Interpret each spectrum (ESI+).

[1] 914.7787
strong (>30%): 603.5337
medium (5-30%): 95.0859 [C7H11+] 81.0704 [C6H9+] 69.0705 [C5H9+] 67.0548 [C5H7+] 604.5369 83.0860 [C6H11+] 109.1013 [C8H13+] 121.1011 [C9H13+] 97.1015 [C7H13+] 93.0702 [C7H9+] 135.1165 [C10H15+] 79.0548 [C6H7+] 107.0858 [C8H11+] 265.2514 71.0862 [C5H11+]
weak (<5%): 615.4929 123.1170 [C9H15+] 149.1324 [C11H17+] 67.0601 111.1171 [C8H15+] 616.4349
Assignment: The ion is C57H104NO7+. Confidence 0.92. Eluted at 1082 s.

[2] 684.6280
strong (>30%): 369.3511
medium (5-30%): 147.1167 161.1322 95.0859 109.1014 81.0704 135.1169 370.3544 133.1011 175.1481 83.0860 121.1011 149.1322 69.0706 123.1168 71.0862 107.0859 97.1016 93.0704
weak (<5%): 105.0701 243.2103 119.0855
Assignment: The ion is C45H82NO3+. Eluted at 1084 s.

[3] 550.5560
strong (>30%): 550.5598 [precursor] 282.3151
medium (5-30%): 254.2836 57.0707 [C4H9+] 71.0863 [C5H11+] 282.2784 92.0222 310.3098 69.0706 [C5H9+] 83.0860 [C6H11+] 85.1017 [C6H13+] 95.0859 [C7H11+] 81.0704 [C6H9+] 60.0450 [C2H6NO+] 58.0658 [C3H8N+] 97.1015 [C7H13+] 298.3102 [C19H40NO+]
weak (<5%): 67.0548 [C5H7+] 109.1013 [C8H13+] 286.3115 [C18H40NO+] 310.3433 296.3326 [C20H42N+]
Assignment: The ion is C36H72NO2+. Confidence 0.95. Eluted at 1084 s.

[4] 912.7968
strong (>30%): 614.5103 613.5116 95.0860 [C7H11+] 81.0703 [C6H9+] 74.0606 67.0548 [C5H7+] 612.5047
medium (5-30%): 69.0705 [C5H9+] 912.7848 71.0862 [C5H11+] 97.1014 [C7H13+] 262.2527 [C18H32N+] 109.1016 [C8H13+] 83.0862 [C6H11+] 280.2642 [C18H34NO+] 78.0109 195.0357 582.4822 121.1013 [C9H13+] 93.0704 [C7H9+] 632.5096 79.0548 [C6H7+]
Assignment: The ion is C58H106NO6+. Likely class: Glycerolipids. Confidence 0.98. Eluted at 1086 s.

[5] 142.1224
strong (>30%): 84.0813 [C5H10N+ (loss of C3H6O)] 142.1224 [precursor] 58.0659 [C3H8N+ (loss of C5H8O)]
medium (5-30%): 83.0862 [C6H11+ (loss of C2H5NO)] 71.0610 72.0450 [C3H6NO+ (loss of C5H10)] 60.0450 [C2H6NO+ (loss of C6H10)] 83.0494 [C5H7O+ (loss of C3H9N)]
weak (<5%): 92.0211 98.9845 82.0656 99.0806 100.1123 85.0845
Assignment: C8H16NO+; most likely C8H15NO as [M+H]+. No structure assigned. Confidence 0.72. Eluted at 1086 s.

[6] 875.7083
strong (>30%): 875.7085 [precursor]
medium (5-30%): 81.0704 [C6H9+] 95.0859 [C7H11+] 67.0549 [C5H7+] 93.0703 [C7H9+] 79.0548 [C6H7+] 109.1015 [C8H13+] 71.0861 [C5H11+] 69.0705 [C5H9+]
weak (<5%): 83.0861 [C6H11+] 597.4869 [C37H66NaO4+] 107.0858 [C8H11+] 575.5006 [C35H68NaO4+] 619.4713 [C39H64NaO4+] 121.1013 [C9H13+] 85.1016 [C6H13+] 135.1166 [C10H15+] 595.4685 97.1014 [C7H13+] 91.0546 [C7H7+] 123.1169 [C9H15+] 105.0703 [C8H9+]
Assignment: Tentative composition C55H96NaO6+. Eluted at 1087 s.

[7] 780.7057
strong (>30%): 132.0767 509.4558 412.3527 95.0859 [C7H11+] 81.0704 [C6H9+] 71.0862 [C5H11+] 535.4714 521.4564 [C33H61O4+] 57.0707 [C4H9+] 109.1014 [C8H13+] 67.0549 [C5H7+] 85.1017 [C6H13+] 69.0705 [C5H9+] 83.0860 [C6H11+] 507.4406 [C32H59O4+] 780.6943 121.1011 [C9H13+] 523.4706
medium (5-30%): 97.1016 [C7H13+] 537.4864 135.1167 [C10H15+] 123.1169 [C9H15+]
Assignment: The ion is C48H94NO6+. Likely class: Glycerolipids. Confidence 1.00. Eluted at 1087 s.

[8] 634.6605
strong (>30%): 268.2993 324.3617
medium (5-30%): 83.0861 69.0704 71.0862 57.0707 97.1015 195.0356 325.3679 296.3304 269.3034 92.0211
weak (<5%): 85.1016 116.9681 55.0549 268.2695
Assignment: Fragments with one fitting formula: 97.1015 C7H13+, 83.0861 C6H11+, 69.0704 C5H9+. No confident formula. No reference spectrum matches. Eluted at 1088 s.

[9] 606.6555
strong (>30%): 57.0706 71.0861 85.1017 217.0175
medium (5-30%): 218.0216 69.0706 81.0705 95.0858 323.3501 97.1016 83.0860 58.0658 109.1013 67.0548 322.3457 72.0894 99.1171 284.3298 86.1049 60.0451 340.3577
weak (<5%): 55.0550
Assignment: Fragments with one fitting formula: 109.1013 C8H13+, 99.1171 C7H15+, 97.1016 C7H13+, 95.0858 C7H11+, 85.1017 C6H13+, 83.0860 C6H11+, 81.0705 C6H9+, 71.0861 C5H11+, 67.0548 C5H7+. No confident formula. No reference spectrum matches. Eluted at 1088 s.

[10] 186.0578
strong (>30%): 186.0578 [precursor]
medium (5-30%): 106.0653 [C7H8N+ (loss of CH4O2S)]
weak (<5%): 126.0912 [C7H12NO+ (loss of COS)] 93.0576 [C6H7N+•] 168.0472 [C8H10NOS+ (loss of H2O)] 88.0221 [C3H6NS+ (loss of C5H6O2)] 130.1589 84.9601 92.0197 127.0750 [C7H11O2+ (loss of CHNS)] 87.0444 [C4H7O2+ (loss of C4H5NS)]
Assignment: Tentative composition C8H12NO2S+. The call may need more than this one scan. Confidence 0.81. Eluted at 1088 s.

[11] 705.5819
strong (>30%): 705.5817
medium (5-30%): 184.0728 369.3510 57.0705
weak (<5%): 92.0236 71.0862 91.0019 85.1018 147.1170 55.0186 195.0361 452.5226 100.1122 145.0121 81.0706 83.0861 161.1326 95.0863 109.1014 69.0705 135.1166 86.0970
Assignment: Fragments with one fitting formula: 161.1326 C12H17+, 147.1170 C11H15+, 135.1166 C10H15+, 109.1014 C8H13+, 100.1122 C6H14N+, 95.0863 C7H11+, 86.0970 C5H12N+, 85.1018 C6H13+, 83.0861 C6H11+, 81.0706 C6H9+, 71.0862 C5H11+, 69.0705 C5H9+. No confident formula. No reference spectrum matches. Eluted at 1089 s.

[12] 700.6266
strong (>30%): 143.0159 [C6H7O2S+] 55.0186 [C3H3O+] 89.0060 [C3H5OS+] 413.3076
medium (5-30%): 115.0213 [C5H7OS+] 683.5997 73.0290 [C3H5O2+] 161.0264
weak (<5%): 414.3116 71.0862 431.3202 684.6068 57.0707
Assignment: Tentative composition C42H86NO4S+. Confidence 0.58. Eluted at 1090 s.
Possible structures for C42H82O4S [M+NH4]+ (probability): CC(C)CCCCCCCCCCCCCCCOC(=O)CCSCCC(=O)OCCCCCCCCCCCCCCCC(C)C 0.20 | octadecyl 3-(3-octadecoxy-3-oxopropyl)sulfanylpropanoate, CCCCCCCCCCCCCCCCCCOC(=O)CCSCCC(=O)OCCCCCCCCCCCCCCCCCC 0.11 | CCCCCCCCC(CCCCCCCC)COC(=O)CCSCCC(=O)OCC(CCCCCCCC)CCCCCCCC 0.07 | none of these 0.62

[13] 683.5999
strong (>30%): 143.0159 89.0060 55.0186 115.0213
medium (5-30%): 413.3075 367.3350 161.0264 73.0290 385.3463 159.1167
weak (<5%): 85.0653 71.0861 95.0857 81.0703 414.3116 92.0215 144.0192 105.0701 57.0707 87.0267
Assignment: Fragments with one fitting formula: 159.1167 C12H15+, 73.0290 C3H5O2+. No confident formula. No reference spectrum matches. Eluted at 1090 s.

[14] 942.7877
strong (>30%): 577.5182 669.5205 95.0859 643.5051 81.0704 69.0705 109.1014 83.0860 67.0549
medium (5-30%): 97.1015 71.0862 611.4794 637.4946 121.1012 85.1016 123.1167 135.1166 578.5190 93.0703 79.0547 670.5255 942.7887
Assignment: Fragments with one fitting formula: 123.1167 C9H15+, 121.1012 C9H13+, 109.1014 C8H13+, 97.1015 C7H13+, 95.0859 C7H11+, 93.0703 C7H9+, 85.1016 C6H13+, 83.0860 C6H11+, 81.0704 C6H9+, 79.0547 C6H7+, 71.0862 C5H11+, 69.0705 C5H9+, 67.0549 C5H7+. No confident formula. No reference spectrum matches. Eluted at 1093 s.

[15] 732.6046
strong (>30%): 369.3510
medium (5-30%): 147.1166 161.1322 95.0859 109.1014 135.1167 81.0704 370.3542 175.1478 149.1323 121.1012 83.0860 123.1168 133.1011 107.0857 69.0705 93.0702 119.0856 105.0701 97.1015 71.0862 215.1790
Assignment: Fragments with one fitting formula: 135.1167 C10H15+, 133.1011 C10H13+, 123.1168 C9H15+, 121.1012 C9H13+, 119.0856 C9H11+, 109.1014 C8H13+, 107.0857 C8H11+, 105.0701 C8H9+, 97.1015 C7H13+, 95.0859 C7H11+, 93.0702 C7H9+, 83.0860 C6H11+, 81.0704 C6H9+, 71.0862 C5H11+, 69.0705 C5H9+. No confident formula. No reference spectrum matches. Eluted at 1094 s.

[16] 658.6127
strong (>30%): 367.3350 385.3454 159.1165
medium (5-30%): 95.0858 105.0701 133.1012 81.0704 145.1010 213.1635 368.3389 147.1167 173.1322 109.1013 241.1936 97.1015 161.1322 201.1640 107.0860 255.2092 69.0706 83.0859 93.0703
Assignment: The ion is C43H80NO3+. Eluted at 1094 s.

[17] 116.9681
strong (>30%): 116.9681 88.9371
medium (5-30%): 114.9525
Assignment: Likely inorganic or metal-containing ion. Confidence 0.80. Eluted at 1095 s.

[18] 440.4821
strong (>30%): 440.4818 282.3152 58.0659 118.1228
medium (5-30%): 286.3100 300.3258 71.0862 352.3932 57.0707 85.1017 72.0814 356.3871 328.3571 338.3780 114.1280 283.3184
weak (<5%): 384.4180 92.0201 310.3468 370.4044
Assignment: The ion is C29H62NO+. Eluted at 1095 s.

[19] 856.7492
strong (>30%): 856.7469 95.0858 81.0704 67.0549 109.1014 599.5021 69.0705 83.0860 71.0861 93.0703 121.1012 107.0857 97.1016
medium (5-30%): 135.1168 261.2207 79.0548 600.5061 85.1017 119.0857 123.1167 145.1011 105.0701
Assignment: Fragments with one fitting formula: 145.1011 C11H13+, 135.1168 C10H15+, 123.1167 C9H15+, 121.1012 C9H13+, 119.0857 C9H11+, 109.1014 C8H13+, 107.0857 C8H11+, 105.0701 C8H9+, 97.1016 C7H13+, 95.0858 C7H11+, 93.0703 C7H9+, 85.1017 C6H13+, 83.0860 C6H11+, 81.0704 C6H9+, 79.0548 C6H7+, 71.0861 C5H11+, 69.0705 C5H9+. No confident formula. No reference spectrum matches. Eluted at 1098 s.

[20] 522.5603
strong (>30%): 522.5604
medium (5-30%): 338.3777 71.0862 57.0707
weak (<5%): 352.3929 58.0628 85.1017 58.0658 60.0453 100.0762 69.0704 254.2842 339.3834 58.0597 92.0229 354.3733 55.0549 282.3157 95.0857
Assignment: Fragments with one fitting formula: 100.0762 C5H10NO+, 85.1017 C6H13+, 71.0862 C5H11+, 69.0704 C5H9+, 58.0658 C3H8N+. No confident formula. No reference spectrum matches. Eluted at 1099 s.

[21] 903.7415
strong (>30%): 903.7399 [precursor]
medium (5-30%): 81.0704 [C6H9+] 95.0859 [C7H11+] 67.0549 [C5H7+] 601.5162 [C37H70NaO4+] 109.1014 [C8H13+] 69.0706 [C5H9+] 623.5004 [C39H68NaO4+] 93.0702 [C7H9+] 83.0861 [C6H11+] 604.5277 602.5164 603.5205 79.0547 [C6H7+]
weak (<5%): 121.1011 [C9H13+] 107.0858 [C8H11+] 97.1015 [C7H13+] 135.1167 [C10H15+] 621.4832 123.1169 [C9H15+] 599.5024 [C37H68NaO4+] 605.5322 [C42H69O2+]
Assignment: C57H100NaO6+; most likely C57H100O6 as [M+Na]+. No structure assigned. Likely class: Glycerolipids. Confidence 0.89. Eluted at 1099 s.

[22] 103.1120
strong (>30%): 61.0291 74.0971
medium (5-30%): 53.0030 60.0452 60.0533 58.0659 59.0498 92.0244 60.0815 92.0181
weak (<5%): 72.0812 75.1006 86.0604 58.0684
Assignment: Fragments with one fitting formula: 74.0971 C4H12N+. No confident formula. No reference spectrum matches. Eluted at 1101 s.

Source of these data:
Organism: Homo sapiens
Mass spectrometer: Q-Exactive MS
Study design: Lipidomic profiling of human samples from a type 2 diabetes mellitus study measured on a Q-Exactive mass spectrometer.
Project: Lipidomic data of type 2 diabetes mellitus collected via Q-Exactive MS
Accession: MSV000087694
